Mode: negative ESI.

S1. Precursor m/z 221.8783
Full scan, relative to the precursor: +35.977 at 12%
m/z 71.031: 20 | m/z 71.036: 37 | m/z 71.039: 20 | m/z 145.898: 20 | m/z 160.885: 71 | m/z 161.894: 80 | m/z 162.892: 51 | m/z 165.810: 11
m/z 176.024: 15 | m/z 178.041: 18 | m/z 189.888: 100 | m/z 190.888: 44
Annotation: Reads as inorganic or metal-containing ion. Confidence 0.80. Retention 38.9 min. Energy setting: 21.5.

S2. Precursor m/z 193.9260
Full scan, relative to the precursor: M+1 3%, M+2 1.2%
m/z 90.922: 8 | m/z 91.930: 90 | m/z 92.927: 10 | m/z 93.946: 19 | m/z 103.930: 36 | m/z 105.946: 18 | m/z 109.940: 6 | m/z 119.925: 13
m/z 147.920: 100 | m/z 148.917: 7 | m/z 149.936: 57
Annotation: Reads as inorganic or metal-containing ion. Confidence 0.80. Retention 38.9 min. Energy setting: 21.5.

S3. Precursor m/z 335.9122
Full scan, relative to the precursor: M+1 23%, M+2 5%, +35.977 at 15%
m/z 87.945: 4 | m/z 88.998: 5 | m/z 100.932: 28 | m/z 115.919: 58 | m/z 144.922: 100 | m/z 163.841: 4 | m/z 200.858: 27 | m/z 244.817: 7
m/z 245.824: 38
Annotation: Reads as inorganic or metal-containing ion. Confidence 0.80. Retention 38.9 min. Energy setting: 21.5.

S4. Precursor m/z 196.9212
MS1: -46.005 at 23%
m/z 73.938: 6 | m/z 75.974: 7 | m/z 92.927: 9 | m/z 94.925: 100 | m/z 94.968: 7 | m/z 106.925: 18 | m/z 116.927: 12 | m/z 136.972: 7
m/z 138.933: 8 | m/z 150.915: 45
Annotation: Reads as inorganic or metal-containing ion. A better scan would help confirm this. Confidence 0.78. Retention 38.9 min. Energy setting: 21.5.

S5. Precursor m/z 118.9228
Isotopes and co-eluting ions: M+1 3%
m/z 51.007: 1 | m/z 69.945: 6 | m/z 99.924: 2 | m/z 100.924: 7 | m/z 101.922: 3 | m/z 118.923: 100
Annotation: Reads as inorganic or metal-containing ion. Confidence 0.80. Retention 38.9 min. Energy setting: 21.5.

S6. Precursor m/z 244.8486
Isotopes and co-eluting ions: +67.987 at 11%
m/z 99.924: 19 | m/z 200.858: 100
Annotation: Reads as inorganic or metal-containing ion. Confidence 0.65. Retention 38.9 min. Energy setting: 21.5.

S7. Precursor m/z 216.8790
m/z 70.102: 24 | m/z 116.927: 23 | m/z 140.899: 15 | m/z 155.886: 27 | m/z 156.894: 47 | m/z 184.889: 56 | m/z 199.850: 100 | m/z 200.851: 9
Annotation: Reads as inorganic or metal-containing ion. Confidence 0.80. The spectrum may be mixed. Retention 38.9 min. Energy setting: 21.5.

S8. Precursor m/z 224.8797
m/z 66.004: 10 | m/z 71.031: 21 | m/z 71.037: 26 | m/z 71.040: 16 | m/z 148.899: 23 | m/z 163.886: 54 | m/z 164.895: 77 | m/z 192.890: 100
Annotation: Reads as inorganic or metal-containing ion. Confidence 0.80. Retention 38.9 min. Energy setting: 21.5.

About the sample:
Source: Solanum lycopersicum
Instrument: Thermo Q Exactive Plus Orbitrap
Material: roots
Strain: Moneymaker
Method: C30 reversed phase, negative mode
Extract: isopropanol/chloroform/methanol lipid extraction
Treatment: control (no waterlogging)
This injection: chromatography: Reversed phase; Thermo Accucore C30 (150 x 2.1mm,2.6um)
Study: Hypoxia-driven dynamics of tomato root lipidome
